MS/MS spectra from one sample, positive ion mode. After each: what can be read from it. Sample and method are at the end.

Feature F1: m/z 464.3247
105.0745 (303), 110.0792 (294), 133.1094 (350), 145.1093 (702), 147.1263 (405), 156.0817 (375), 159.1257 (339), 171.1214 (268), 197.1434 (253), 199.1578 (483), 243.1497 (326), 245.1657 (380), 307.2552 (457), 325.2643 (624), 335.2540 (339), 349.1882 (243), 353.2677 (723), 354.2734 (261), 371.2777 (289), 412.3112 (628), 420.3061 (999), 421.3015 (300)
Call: Not annotated. Elutes at 250 s.

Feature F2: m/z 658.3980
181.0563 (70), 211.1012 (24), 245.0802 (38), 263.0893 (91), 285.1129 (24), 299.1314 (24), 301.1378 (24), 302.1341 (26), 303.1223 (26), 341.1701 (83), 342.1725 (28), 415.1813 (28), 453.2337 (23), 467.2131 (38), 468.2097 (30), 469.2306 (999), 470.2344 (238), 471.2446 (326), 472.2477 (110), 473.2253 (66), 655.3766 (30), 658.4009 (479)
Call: Tentative formulas, best first: C37H56NO9+, score 0.09. Elutes at 210 s.

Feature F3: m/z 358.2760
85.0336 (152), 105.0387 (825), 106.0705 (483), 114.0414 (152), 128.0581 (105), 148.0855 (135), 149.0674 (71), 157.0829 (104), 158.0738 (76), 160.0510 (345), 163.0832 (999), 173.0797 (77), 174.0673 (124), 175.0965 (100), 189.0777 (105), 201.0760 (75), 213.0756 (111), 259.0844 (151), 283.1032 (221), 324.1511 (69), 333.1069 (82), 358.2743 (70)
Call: Best ion formula, uncertain: C23H36NO2+. Another ion of the same compound would help confirm this. Some main peaks are unassigned, so the spectrum may be mixed. Elutes at 252 s.

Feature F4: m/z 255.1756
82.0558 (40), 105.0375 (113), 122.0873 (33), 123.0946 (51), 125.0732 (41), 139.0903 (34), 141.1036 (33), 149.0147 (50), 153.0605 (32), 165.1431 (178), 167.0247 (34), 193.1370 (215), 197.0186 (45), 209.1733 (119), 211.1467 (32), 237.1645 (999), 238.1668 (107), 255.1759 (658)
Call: Tentative formulas, best first: C18H23O+, score 0.58. Precursor loses H2O to 237.1645. Elutes at 134 s.

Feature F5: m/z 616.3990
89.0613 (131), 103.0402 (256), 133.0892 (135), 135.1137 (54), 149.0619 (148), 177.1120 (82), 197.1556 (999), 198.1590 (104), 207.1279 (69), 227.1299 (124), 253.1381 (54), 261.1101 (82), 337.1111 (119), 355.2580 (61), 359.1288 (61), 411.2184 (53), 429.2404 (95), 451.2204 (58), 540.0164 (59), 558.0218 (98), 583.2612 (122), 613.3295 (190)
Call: Ion C28H58NO13+, likely [M+NH4]+ of C28H54O13; structure open. This scan alone may not settle the call. Elutes at 312 s.
Fragment ions: 89.0613 = C4H9O2+; 103.0402 = C4H7O3+; 177.1120 = C8H17O4+; 197.1556 = C12H21O2+; 227.1299 = C12H19O4+; 261.1101 = C15H17O4+; 411.2184 = C18H35O10+

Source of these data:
Source: Homo sapiens
Instrument: maXis
Preparation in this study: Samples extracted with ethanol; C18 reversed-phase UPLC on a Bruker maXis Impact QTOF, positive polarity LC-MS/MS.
Clinical group: healthy late preterm infant
Method: C18 RP-UPLC maXis Impact positive mode
Material: feces
Keywords: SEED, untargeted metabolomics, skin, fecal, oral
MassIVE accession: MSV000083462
